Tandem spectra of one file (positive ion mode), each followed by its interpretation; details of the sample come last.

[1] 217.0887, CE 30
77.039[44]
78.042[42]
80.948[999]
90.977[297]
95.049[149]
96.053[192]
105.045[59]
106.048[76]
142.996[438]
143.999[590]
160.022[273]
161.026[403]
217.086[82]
Precursor loses C4H8 to 161.026. Fragments with one fitting formula: 95.049 C6H7O+. tR 11.3 min.

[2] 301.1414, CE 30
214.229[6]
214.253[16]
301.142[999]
Ion formula C16H22NaO4+; adduct and structure open. A better scan would help confirm this. tR 11.4 min.

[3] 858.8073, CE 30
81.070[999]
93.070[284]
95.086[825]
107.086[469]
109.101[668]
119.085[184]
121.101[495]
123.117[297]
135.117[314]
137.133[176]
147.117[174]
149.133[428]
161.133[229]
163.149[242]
Fragments with one fitting formula: 163.149 C12H19+, 161.133 C12H17+, 149.133 C11H17+, 147.117 C11H15+, 137.133 C10H17+, 135.117 C10H15+, 123.117 C9H15+, 121.101 C9H13+, 119.085 C9H11+, 109.101 C8H13+, 107.086 C8H11+, 95.086 C7H11+, 93.070 C7H9+, 81.070 C6H9+. tR 11.4 min.

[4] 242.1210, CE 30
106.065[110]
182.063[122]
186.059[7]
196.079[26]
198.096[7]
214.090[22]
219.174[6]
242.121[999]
Tentative composition C12H20NO2S+. The call may need more than this one scan. tR 11.4 min.
Annotated peaks: 242.121 precursor; 214.090 C10H16NO2S+ loss of C2H4; 196.079 C10H14NOS+ loss of C2H6O; 186.059 C8H12NO2S+ loss of C4H8; 182.063 C9H12NOS+ loss of C3H8O; 106.065 C7H8N+ loss of C5H12O2S

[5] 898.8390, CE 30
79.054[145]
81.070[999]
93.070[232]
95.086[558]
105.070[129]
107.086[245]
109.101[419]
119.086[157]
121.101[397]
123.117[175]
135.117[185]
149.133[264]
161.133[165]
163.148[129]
Tentative composition C62H108NO2+. tR 11.4 min.
Annotated peaks: 163.148 C12H19+; 161.133 C12H17+; 149.133 C11H17+; 135.117 C10H15+; 123.117 C9H15+; 121.101 C9H13+; 119.086 C9H11+; 109.101 C8H13+; 107.086 C8H11+; 105.070 C8H9+; 95.086 C7H11+; 93.070 C7H9+; 81.070 C6H9+; 79.054 C6H7+

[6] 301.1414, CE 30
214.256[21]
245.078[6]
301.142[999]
Ion formula C16H22NaO4+; adduct and structure open. A better scan would help confirm this. tR 11.4 min.

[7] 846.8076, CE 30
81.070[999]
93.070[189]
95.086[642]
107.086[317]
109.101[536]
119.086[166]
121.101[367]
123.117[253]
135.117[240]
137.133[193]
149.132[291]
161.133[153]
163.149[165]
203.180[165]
Tentative composition C58H104NO2+. tR 11.4 min.
Annotated peaks: 203.180 C15H23+; 163.149 C12H19+; 161.133 C12H17+; 149.132 C11H17+; 137.133 C10H17+; 135.117 C10H15+; 123.117 C9H15+; 121.101 C9H13+; 119.086 C9H11+; 109.101 C8H13+; 107.086 C8H11+; 95.086 C7H11+; 93.070 C7H9+; 81.070 C6H9+

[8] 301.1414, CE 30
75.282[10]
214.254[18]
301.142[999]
Ion formula C16H22NaO4+; adduct and structure open. This ion alone may not settle the call. tR 11.4 min.

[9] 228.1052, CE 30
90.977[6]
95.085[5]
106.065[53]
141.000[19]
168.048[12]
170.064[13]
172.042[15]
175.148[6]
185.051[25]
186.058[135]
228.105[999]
Precursor loses C3H6 to 186.058, C4H8 to 172.042. Ranked ion formulas (unconfirmed): C11H18NO2S+, score 0.79. The first would be C11H17NO2S as [M+H]+. Under C11H18NO2S+: peaks explained: 186.058 C8H12NO2S+, 172.042 C7H10NO2S+, 170.064 C8H12NOS+, 168.048 C8H10NOS+, 141.000 C6H5O2S+, 106.065 C7H8N+. tR 11.5 min.

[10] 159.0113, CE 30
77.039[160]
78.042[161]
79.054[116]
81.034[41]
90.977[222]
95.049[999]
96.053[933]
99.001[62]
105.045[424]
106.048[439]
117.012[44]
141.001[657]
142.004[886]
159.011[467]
Benzenesulfonic acid, O=S(=O)(O)c1ccccc1; C6H6O3S, [M+H]+. No standard was run. Much of the strong signal is not assigned to this ion. tR 11.5 min.

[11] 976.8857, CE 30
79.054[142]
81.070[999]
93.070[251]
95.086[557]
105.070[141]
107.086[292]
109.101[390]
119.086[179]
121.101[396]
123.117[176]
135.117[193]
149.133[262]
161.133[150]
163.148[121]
Fragments with one fitting formula: 163.148 C12H19+, 161.133 C12H17+, 149.133 C11H17+, 135.117 C10H15+, 123.117 C9H15+, 121.101 C9H13+, 119.086 C9H11+, 109.101 C8H13+, 107.086 C8H11+, 105.070 C8H9+, 95.086 C7H11+, 93.070 C7H9+, 81.070 C6H9+, 79.054 C6H7+. tR 11.5 min.

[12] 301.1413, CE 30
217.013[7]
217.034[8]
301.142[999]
Ion formula C16H22NaO4+; adduct and structure open. A better scan would help confirm this. tR 11.6 min.

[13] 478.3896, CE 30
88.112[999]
Tentative composition C29H52NO4+. tR 11.6 min.
Annotated peaks: 88.112 C5H14N+

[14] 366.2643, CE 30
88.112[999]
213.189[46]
Ion formula C21H36NO4+; adduct and structure open. tR 11.6 min.
Annotated peaks: 88.112 C5H14N+

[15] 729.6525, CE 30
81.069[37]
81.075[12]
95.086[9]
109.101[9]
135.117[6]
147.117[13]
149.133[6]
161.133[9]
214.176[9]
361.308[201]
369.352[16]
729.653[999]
A weak lead: CE 22:1, C49H86O2, [M+Na]+. tR 11.6 min.
Annotated peaks: 729.653 precursor; 369.352 C27H45+; 361.308 C22H42NaO2+; 161.133 C12H17+; 147.117 C11H15+; 109.101 C8H13+; 95.086 C7H11+; 81.069 C6H9+

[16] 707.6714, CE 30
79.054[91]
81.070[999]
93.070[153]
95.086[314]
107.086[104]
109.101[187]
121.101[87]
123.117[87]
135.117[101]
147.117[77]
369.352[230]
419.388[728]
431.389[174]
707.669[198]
A weak lead: CE 22:1, C49H86O2, [M+H]+. This ion alone may not settle the call. tR 11.7 min.
Annotated peaks: 707.669 precursor; 431.389 C29H51O2+; 419.388 C28H51O2+; 369.352 C27H45+; 147.117 C11H15+; 135.117 C10H15+; 123.117 C9H15+; 121.101 C9H13+; 109.101 C8H13+; 107.086 C8H11+; 95.086 C7H11+; 93.070 C7H9+; 81.070 C6H9+; 79.054 C6H7+

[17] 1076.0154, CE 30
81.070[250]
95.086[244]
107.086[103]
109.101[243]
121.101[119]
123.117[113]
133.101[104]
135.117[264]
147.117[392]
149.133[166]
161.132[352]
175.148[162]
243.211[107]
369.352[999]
Fragments with one fitting formula: 161.132 C12H17+, 149.133 C11H17+, 147.117 C11H15+, 135.117 C10H15+, 133.101 C10H13+, 123.117 C9H15+, 121.101 C9H13+, 109.101 C8H13+, 107.086 C8H11+, 95.086 C7H11+, 81.070 C6H9+. tR 11.7 min.

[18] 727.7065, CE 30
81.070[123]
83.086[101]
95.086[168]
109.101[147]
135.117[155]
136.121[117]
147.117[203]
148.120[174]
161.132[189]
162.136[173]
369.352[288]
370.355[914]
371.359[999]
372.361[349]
Fragments with one fitting formula: 161.132 C12H17+, 147.117 C11H15+, 135.117 C10H15+, 109.101 C8H13+, 95.086 C7H11+, 83.086 C6H11+, 81.070 C6H9+. tR 11.7 min.

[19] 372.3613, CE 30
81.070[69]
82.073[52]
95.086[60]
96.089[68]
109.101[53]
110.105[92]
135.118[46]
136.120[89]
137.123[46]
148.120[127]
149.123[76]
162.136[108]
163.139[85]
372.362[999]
Fragments with one fitting formula: 109.101 C8H13+, 95.086 C7H11+, 81.070 C6H9+. tR 11.7 min.

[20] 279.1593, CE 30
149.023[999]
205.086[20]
Tentatively Dibutyl phthalate, CCCCOC(=O)c1ccccc1C(=O)OCCCC or a related isomer (C16H22O4, [M+H]+). Class: Benzene and substituted derivatives. tR 11.7 min.
Structure candidates for C16H22O4 [M+H]+, most likely first: Dibutyl phthalate, CCCCOC(=O)c1ccccc1C(=O)OCCCC: 0.44; Diisobutyl phthalate, CC(C)COC(=O)c1ccccc1C(=O)OCC(C)C: 0.06; Octyl hydrogen phthalate, CCCCCCCCOC(=O)c1ccccc1C(=O)O: 0.05; not listed: 0.45
Annotated peaks: 149.023 C8H5O3+ loss of C8H18O

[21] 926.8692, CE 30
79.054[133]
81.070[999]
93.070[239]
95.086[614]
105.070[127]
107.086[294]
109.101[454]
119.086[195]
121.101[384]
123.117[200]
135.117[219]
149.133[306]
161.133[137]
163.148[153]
Fragments with one fitting formula: 163.148 C12H19+, 161.133 C12H17+, 149.133 C11H17+, 135.117 C10H15+, 123.117 C9H15+, 121.101 C9H13+, 119.086 C9H11+, 109.101 C8H13+, 107.086 C8H11+, 105.070 C8H9+, 95.086 C7H11+, 93.070 C7H9+, 81.070 C6H9+, 79.054 C6H7+. tR 11.7 min.

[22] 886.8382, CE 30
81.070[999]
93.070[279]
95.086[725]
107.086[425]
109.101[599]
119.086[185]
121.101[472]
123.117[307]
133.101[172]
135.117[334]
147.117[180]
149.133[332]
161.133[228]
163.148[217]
Tentative composition C61H108NO2+. tR 11.7 min.
Annotated peaks: 163.148 C12H19+; 161.133 C12H17+; 149.133 C11H17+; 147.117 C11H15+; 135.117 C10H15+; 133.101 C10H13+; 123.117 C9H15+; 121.101 C9H13+; 119.086 C9H11+; 109.101 C8H13+; 107.086 C8H11+; 95.086 C7H11+; 93.070 C7H9+; 81.070 C6H9+

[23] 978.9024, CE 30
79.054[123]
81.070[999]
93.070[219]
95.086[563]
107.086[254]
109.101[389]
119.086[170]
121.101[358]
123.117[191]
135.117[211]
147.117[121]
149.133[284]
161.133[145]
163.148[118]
Fragments with one fitting formula: 163.148 C12H19+, 161.133 C12H17+, 149.133 C11H17+, 147.117 C11H15+, 135.117 C10H15+, 123.117 C9H15+, 121.101 C9H13+, 119.086 C9H11+, 109.101 C8H13+, 107.086 C8H11+, 95.086 C7H11+, 93.070 C7H9+, 81.070 C6H9+, 79.054 C6H7+. tR 11.8 min.

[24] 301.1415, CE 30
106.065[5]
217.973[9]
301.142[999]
Ion formula C16H22NaO4+; adduct and structure open. This ion alone may not settle the call. tR 11.8 min.

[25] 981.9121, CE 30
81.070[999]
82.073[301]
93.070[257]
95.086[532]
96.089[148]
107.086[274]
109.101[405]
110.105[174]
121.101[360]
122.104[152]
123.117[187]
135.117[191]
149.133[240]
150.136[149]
Fragments with one fitting formula: 149.133 C11H17+, 135.117 C10H15+, 123.117 C9H15+, 121.101 C9H13+, 109.101 C8H13+, 107.086 C8H11+, 95.086 C7H11+, 93.070 C7H9+, 81.070 C6H9+. tR 11.8 min.

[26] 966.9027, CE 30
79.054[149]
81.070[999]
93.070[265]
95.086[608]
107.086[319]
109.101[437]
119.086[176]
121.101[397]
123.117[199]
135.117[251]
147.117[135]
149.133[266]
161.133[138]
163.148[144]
Fragments with one fitting formula: 163.148 C12H19+, 161.133 C12H17+, 149.133 C11H17+, 147.117 C11H15+, 135.117 C10H15+, 123.117 C9H15+, 121.101 C9H13+, 119.086 C9H11+, 109.101 C8H13+, 107.086 C8H11+, 95.086 C7H11+, 93.070 C7H9+, 81.070 C6H9+, 79.054 C6H7+. tR 11.8 min.

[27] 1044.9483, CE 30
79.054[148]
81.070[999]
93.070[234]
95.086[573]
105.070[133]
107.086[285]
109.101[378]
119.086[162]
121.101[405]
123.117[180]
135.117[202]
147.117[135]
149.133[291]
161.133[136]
Fragments with one fitting formula: 161.133 C12H17+, 149.133 C11H17+, 147.117 C11H15+, 135.117 C10H15+, 123.117 C9H15+, 121.101 C9H13+, 119.086 C9H11+, 109.101 C8H13+, 107.086 C8H11+, 105.070 C8H9+, 95.086 C7H11+, 93.070 C7H9+, 81.070 C6H9+, 79.054 C6H7+. tR 11.9 min.

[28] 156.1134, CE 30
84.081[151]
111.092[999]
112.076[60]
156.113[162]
C7H14N3O+; most likely C7H13N3O as [M+H]+. No structure assigned. tR 11.9 min.
Annotated peaks: 156.113 precursor; 112.076 C6H10NO+ loss of CH4N2; 111.092 C6H11N2+ loss of CH3NO; 84.081 C5H10N+ loss of C2H4N2O

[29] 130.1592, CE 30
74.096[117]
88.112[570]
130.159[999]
Ion formula C8H20N+; adduct and structure open. tR 11.9 min.
Annotated peaks: 130.159 precursor; 88.112 C5H14N+ loss of C3H6; 74.096 C4H12N+ loss of C4H8

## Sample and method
Organism or sample type: Arabidopsis thaliana
MS platform: Thermo Q Exactive HF hybrid Orbitrap
Material: plant tissue
Method: lipidomics, CSH C18, positive mode
Study: Arabidopsis Nit1 knockout metabolomics
Accession: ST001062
